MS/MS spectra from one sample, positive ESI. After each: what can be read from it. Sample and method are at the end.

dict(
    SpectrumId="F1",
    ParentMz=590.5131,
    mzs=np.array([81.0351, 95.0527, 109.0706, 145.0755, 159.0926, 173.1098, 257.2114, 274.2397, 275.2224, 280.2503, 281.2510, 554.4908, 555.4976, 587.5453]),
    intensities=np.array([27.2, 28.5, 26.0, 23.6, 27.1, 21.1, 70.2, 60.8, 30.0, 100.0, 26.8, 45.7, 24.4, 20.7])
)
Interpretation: Losses from the precursor: 2 H2O to 554.4908. Low-mass fragments fit 145.0755 C9H9N2+. RT = 603 s

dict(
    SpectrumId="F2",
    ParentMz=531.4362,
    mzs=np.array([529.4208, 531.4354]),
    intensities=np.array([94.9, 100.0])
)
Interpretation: Tentative formulas, best first: C29H59N2O6+ (score 0.13, explains 59%). RT = 609 s

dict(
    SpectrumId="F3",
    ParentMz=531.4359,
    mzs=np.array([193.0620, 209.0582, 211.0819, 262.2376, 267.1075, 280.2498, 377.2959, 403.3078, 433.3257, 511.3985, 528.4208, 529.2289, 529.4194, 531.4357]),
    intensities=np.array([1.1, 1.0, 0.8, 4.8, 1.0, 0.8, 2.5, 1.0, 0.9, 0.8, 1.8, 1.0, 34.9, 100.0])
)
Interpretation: Tentative formulas, best first: C29H59N2O6+ (score 0.08, explains 46%). RT = 613 s

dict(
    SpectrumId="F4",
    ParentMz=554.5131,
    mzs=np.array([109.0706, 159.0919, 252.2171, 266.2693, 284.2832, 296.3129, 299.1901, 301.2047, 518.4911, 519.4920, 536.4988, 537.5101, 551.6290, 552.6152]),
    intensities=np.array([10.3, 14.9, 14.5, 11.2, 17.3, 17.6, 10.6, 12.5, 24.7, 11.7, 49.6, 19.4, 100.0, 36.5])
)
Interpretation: Losses from the precursor: 2 H2O to 518.4911. RT = 613 s

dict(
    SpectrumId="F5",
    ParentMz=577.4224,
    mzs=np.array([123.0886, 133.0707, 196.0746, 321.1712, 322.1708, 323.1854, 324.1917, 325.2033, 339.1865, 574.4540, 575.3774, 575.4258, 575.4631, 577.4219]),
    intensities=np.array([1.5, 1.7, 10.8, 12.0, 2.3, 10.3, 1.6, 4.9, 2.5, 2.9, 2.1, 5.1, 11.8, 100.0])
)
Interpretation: No confident match or formula. RT = 620 s

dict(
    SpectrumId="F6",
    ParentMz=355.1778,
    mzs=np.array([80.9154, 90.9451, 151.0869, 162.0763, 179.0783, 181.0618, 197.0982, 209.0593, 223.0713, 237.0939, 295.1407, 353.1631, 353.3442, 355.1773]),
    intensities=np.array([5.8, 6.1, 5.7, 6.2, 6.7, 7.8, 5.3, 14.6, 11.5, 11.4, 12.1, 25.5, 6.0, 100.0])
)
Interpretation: Low-mass fragments fit 151.0869 C8H11N2O+. RT = 625 s

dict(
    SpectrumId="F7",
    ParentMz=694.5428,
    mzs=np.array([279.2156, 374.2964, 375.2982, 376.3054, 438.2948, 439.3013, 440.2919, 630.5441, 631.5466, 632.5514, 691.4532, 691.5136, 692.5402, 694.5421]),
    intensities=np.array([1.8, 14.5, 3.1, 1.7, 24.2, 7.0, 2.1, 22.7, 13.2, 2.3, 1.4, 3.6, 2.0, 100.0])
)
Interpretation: Reads as inorganic or metal-containing ion. A better scan would help confirm this. RT = 642 s

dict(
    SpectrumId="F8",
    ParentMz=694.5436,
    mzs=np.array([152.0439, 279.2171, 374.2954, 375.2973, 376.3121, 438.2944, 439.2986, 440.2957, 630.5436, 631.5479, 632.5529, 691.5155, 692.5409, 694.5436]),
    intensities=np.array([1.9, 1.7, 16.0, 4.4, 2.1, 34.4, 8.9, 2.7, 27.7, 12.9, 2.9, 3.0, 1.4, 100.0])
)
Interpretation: Reads as inorganic or metal-containing ion. A better scan would help confirm this. RT = 645 s

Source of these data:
Species: Sarcophyton glaucum
Mass spectrometer: maXis
This injection: material: soft coral crude extract; extract: dichloromethane-methanol (1:1); strain: S. glaucum clade D; setting: West Channel; latitude and longitude as deposited: 7.54 N, 134.47 E; method: C18 reverse phase, ESI positive, maXis
Title: Sarcophyton coral samples from Palau
